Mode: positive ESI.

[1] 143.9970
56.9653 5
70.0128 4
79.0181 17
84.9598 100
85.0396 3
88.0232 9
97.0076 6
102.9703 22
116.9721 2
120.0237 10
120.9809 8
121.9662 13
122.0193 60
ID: Reads as inorganic or metal-containing ion. This scan alone may not settle the call. Retention time: 2.4 min.

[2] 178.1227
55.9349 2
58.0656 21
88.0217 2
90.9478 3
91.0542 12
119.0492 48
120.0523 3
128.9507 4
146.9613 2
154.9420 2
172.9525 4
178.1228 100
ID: Composition C11H16NO+; not identified further. This scan alone may not settle the call. Retention time: 2.4 min.
Chance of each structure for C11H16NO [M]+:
  (2-formylphenyl)methyl-trimethylazanium, C[N+](C)(C)Cc1ccccc1C=O, p=0.21
  trimethyl(phenacyl)azanium, C[N+](C)(C)CC(=O)c1ccccc1, p=0.12
  (3-formylphenyl)methyl-trimethylazanium, C[N+](C)(C)Cc1cccc(C=O)c1, p=0.09
  (4-formylphenyl)methyl-trimethylazanium, C[N+](C)(C)Cc1ccc(C=O)cc1, p=0.05
  something else, p=0.53
Peak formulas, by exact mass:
  178.1228 C11H16NO+ precursor
  119.0492 C8H7O+ (C3H9N lost)
  91.0542 C7H7+ (C4H9NO lost)
  58.0656 C3H8N+

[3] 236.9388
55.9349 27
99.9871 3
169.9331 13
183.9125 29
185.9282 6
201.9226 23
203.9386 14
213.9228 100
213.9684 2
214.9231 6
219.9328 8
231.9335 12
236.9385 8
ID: Reads as inorganic or metal-containing ion. Retention time: 2.6 min.

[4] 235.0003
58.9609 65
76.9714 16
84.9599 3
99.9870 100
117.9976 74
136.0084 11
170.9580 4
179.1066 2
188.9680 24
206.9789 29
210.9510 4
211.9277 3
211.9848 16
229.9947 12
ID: Reads as inorganic or metal-containing ion. Retention time: 2.4 min.

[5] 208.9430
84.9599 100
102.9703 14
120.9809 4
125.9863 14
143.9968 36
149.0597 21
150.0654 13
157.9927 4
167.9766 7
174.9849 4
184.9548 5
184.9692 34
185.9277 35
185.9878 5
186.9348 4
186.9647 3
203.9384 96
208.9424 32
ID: Reads as inorganic or metal-containing ion. Retention time: 2.5 min.

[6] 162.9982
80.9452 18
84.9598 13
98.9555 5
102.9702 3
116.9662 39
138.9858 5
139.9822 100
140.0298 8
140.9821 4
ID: Reads as inorganic or metal-containing ion. Retention time: 2.3 min.

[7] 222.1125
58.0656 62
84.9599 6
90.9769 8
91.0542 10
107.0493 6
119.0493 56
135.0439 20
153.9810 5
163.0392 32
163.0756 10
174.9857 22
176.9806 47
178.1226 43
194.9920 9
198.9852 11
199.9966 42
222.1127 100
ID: Tentative composition C12H16NO3+. Retention time: 2.4 min.
Peak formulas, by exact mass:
  222.1127 C12H16NO3+ precursor
  178.1226 C11H16NO+ (CO2 lost)
  163.0756 C10H11O2+ (C2H5NO lost)
  163.0392 C9H7O3+ (C3H9N lost)
  135.0439 C8H7O2+ (C4H9NO lost)
  119.0493 C8H7O+
  107.0493 C7H7O+
  91.0542 C7H7+
  58.0656 C3H8N+

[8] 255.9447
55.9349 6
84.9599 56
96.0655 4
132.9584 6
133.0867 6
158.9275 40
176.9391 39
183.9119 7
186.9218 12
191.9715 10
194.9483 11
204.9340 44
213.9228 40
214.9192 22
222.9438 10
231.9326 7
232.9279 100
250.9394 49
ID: Reads as inorganic or metal-containing ion. Retention time: 2.4 min.

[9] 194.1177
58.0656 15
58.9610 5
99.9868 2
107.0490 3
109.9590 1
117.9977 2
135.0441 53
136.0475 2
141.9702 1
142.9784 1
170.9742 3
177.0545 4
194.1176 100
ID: Ion C11H16NO2+, likely [M+H]+ of C11H15NO2; structure open. This scan alone may not settle the call. Retention time: 2.4 min.
Peak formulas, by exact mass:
  194.1176 C11H16NO2+ precursor
  135.0441 C8H7O2+ (C3H9N lost)
  107.0490 C7H7O+ (C4H9NO lost)
  58.0656 C3H8N+

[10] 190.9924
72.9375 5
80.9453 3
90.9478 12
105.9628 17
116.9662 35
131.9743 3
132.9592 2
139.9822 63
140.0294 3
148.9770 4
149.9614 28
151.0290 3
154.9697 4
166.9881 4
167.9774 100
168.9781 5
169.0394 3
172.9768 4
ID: Reads as inorganic or metal-containing ion. Retention time: 2.4 min.

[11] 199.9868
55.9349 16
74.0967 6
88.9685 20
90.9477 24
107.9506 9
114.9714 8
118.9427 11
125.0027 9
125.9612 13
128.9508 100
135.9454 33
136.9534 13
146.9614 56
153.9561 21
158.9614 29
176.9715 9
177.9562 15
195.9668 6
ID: Reads as inorganic or metal-containing ion. Retention time: 2.6 min.

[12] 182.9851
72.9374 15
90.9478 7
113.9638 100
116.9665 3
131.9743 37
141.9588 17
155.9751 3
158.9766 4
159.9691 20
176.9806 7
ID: Reads as inorganic or metal-containing ion. Retention time: 2.4 min.

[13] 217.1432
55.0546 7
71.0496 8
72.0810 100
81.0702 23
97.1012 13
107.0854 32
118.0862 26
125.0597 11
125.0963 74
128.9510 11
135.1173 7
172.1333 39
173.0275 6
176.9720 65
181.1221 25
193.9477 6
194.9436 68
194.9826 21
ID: Ion C11H21O4+, likely [M+H]+ of C11H20O4; structure open. Some main peaks are unassigned, so the spectrum may be mixed. Retention time: 2.5 min.

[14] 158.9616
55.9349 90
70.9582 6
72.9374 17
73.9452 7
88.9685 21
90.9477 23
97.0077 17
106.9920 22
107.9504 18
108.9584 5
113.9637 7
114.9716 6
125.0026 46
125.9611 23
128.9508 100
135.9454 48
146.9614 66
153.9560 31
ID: Reads as inorganic or metal-containing ion. Retention time: 2.6 min.

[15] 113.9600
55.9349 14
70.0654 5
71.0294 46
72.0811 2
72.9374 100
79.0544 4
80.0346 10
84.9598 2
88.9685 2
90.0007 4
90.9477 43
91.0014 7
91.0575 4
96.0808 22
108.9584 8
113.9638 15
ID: No annotation. Retention time: 2.6 min.

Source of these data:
MS platform: Q-Exactive plus
This injection: method: MS1 resolution 17K, TOP8; material: NIH standard mixture; dose: concentration level 3; run type: standard
Project: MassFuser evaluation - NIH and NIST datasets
